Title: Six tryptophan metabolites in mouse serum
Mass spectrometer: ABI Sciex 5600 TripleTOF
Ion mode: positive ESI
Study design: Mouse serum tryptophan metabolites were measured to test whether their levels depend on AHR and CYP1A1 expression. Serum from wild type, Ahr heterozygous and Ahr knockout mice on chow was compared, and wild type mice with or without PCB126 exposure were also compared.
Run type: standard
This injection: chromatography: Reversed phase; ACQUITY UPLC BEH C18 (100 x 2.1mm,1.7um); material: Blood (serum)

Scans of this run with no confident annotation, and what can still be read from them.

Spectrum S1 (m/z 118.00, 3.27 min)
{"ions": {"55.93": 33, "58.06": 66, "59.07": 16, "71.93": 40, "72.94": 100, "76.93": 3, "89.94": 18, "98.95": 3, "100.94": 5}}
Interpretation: Reads as inorganic or metal-containing ion. A better scan would help confirm this.

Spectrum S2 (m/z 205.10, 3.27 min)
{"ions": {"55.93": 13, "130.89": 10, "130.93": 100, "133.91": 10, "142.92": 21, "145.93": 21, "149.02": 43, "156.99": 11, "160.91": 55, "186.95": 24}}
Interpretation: Reads as inorganic or metal-containing ion. A better scan would help confirm this.

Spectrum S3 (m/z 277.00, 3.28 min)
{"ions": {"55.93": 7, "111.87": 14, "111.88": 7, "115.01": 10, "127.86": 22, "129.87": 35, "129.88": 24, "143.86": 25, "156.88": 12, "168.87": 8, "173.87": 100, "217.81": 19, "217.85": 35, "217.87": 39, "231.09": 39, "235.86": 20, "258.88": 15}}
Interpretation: Reads as inorganic or metal-containing ion. A better scan would help confirm this.
